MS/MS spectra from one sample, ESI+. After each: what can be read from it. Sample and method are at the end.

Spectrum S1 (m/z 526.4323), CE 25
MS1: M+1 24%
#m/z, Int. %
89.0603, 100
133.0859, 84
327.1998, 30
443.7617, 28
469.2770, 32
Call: Best ion formula, uncertain: C27H60NO8+. RT = 252 s

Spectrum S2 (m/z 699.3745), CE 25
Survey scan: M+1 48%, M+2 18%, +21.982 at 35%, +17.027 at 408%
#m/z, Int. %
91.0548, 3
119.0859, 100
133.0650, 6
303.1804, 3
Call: Tentative formulas, best first: C38H50F3N4O5+ (score 0.37, explains 100%). By mass alone: 133.0650 C9H9O+, 119.0859 C9H11+. RT = 253 s

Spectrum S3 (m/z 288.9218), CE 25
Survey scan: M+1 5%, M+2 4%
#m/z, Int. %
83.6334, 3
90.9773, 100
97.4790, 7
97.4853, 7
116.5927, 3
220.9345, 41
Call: Likely inorganic or metal-containing ion. A better scan would help confirm this. RT = 253 s

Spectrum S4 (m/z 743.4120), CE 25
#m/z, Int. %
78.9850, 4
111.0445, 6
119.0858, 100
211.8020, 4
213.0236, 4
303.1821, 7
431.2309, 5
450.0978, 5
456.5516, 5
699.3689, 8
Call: By mass alone: 119.0858 C9H11+, 111.0445 C6H7O2+. RT = 253 s

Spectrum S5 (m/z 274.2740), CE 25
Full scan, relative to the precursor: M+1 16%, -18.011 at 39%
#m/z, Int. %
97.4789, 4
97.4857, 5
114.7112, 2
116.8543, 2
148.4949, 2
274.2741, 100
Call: The ion is C16H36NO2+. A better scan would help confirm this. RT = 254 s

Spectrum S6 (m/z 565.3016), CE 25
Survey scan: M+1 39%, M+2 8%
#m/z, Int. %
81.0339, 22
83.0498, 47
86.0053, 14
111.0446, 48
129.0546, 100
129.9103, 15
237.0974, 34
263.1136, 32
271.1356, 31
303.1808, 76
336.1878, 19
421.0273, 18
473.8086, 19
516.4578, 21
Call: By mass alone: 111.0446 C6H7O2+, 83.0498 C5H7O+, 81.0339 C5H5O+. RT = 254 s

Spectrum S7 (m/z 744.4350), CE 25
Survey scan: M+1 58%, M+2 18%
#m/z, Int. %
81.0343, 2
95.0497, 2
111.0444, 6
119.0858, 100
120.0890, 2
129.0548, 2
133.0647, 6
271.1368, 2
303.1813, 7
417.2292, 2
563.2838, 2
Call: By mass alone: 119.0858 C9H11+, 111.0444 C6H7O2+. RT = 254 s

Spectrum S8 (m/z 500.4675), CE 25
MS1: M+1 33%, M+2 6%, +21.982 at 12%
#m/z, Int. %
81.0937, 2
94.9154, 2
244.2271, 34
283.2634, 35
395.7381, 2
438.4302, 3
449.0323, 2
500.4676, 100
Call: Best ion formula, uncertain: C30H62NO4+. RT = 254 s

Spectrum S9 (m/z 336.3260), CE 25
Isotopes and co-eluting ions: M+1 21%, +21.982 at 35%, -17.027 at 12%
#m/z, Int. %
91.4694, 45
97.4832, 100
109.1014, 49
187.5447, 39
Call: Best ion formula, uncertain: C22H42NO+. A better scan would help confirm this. Much of the strong signal is not assigned to this ion. RT = 255 s

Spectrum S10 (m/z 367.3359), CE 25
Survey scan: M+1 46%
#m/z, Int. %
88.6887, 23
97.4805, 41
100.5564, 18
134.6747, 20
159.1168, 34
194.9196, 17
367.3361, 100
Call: Best ion formula, uncertain: C27H43+. A better scan would help confirm this. RT = 255 s

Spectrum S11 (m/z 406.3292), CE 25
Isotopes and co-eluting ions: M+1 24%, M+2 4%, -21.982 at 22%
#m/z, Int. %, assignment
75.9846, 9, 
76.9272, 8, 
202.1074, 8, 
241.1686, 8, 
245.9267, 9, 
311.9064, 8, 
360.3242, 100, C22H43NNaO+ loss of CH2O2
402.7098, 9, 
406.3296, 95, C23H45NNaO3+ precursor
Call: Best ion formula, uncertain: C23H45NNaO3+. RT = 256 s.
Structure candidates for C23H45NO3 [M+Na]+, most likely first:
0.18 Serinolamide A, CCCCCCCCCCCCCC=CCCC(=O)N(C)C(CO)COC
0.82 something else

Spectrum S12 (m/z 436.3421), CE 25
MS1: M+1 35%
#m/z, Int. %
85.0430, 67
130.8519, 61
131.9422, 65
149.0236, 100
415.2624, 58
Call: Best ion formula, uncertain: C26H46NO4+. Much of the strong signal is not assigned to this ion. RT = 257 s

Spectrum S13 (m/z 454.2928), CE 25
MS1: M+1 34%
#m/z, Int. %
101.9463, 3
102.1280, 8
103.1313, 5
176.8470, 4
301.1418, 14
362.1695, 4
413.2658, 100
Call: Best ion formula, uncertain: C21H45NO7P+. A better scan would help confirm this. RT = 258 s

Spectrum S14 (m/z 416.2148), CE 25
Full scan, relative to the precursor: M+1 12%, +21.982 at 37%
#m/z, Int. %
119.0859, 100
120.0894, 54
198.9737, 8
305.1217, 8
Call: Best ion formula, uncertain: C24H31O6+. The selected precursor is its M+1 isotope peak. RT = 260 s

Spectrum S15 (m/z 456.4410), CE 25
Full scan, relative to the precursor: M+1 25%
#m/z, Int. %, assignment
97.4807, 4, 
127.7003, 3, 
138.5652, 3, 
142.7001, 3, 
147.6288, 3, 
200.2012, 56, C12H26NO+
227.4573, 3, 
278.6098, 3, 
283.2634, 41, 
456.4412, 100, C28H58NO3+ precursor
Call: The ion is C28H58NO3+. RT = 261 s

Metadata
Organism: Homo sapiens
MS platform: Thermo Q Exactive Orbitrap
Sample metadata: extract: methanol-chloroform lipid extraction; method: positive ion mode; strain: RCC4; material: renal cancer cells; medium: DMEM with 10% fetal bovine serum; genotype: STBD1 knockdown (shSTBD1)
Study: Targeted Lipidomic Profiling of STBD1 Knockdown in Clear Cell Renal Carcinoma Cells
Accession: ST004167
